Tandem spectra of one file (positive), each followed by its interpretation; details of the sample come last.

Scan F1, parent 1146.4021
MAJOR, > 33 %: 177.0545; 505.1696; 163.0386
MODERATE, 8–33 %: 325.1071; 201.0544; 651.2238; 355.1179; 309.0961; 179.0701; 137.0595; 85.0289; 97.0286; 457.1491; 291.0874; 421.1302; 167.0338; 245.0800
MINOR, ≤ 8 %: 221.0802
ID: Likely formula C27H32O13 ([2M+NH4]+, ion C54H68NO26+). Another ion of the same compound would help confirm this. Observed at 4.9 min.
Peaks:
  85.0289 C4H5O2+
  97.0286 C5H5O2+
  137.0595 C8H9O2+
  163.0386 C9H7O3+
  167.0338 C8H7O4+
  177.0545 C10H9O3+
  179.0701 C10H11O3+
  201.0544 C12H9O3+
  221.0802 C12H13O4+
  245.0800 C14H13O4+
  291.0874 C15H15O6+
  309.0961 C15H17O7+
  325.1071 C19H17O5+
  355.1179 C20H19O6+
  457.1491 C24H25O9+
  505.1696 C25H29O11+
  651.2238 C38H35O10+

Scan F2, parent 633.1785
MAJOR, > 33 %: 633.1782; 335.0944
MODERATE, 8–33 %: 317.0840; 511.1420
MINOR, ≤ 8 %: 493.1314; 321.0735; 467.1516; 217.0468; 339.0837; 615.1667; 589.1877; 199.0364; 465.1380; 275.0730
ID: Likely formula C28H34O15 ([M+Na]+, ion C28H34NaO15+). Observed at 4.9 min.
Candidates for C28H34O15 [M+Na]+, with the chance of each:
  O=C(O)C1=COC(OC2OC(COC3OCC(O)C(O)C3O)C(O)C(O)C2O)C2=C(COC(=O)c3ccccc3)CCC12, p=0.25
  other, p=0.75
Peaks:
  217.0468 C10H10NaO4+
  317.0840 C11H18NaO9+
  321.0735 C17H14NaO5+
  335.0944 C11H20NaO10+
  339.0837 C17H16NaO6+
  467.1516 C20H28NaO11+
  493.1314 C21H26NaO12+
  511.1420 C21H28NaO13+
  633.1782 C28H34NaO15+ precursor

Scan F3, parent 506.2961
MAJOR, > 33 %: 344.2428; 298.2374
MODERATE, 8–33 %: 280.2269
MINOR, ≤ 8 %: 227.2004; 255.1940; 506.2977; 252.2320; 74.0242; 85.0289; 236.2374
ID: Ion formula probably C24H44NO10+. Another ion of the same compound would help confirm this. Observed at 4.9 min.
Peaks:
  227.2004 C14H27O2+
  280.2269 C17H30NO2+
  298.2374 C17H32NO3+
  344.2428 C18H34NO5+
  506.2977 C24H44NO10+ precursor

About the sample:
Organism or sample type: Rotheca myricoides
Acquired on: Orbitrap Fusion
Sample: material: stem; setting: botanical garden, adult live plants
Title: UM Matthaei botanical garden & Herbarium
Keywords: Plant peptides
MassIVE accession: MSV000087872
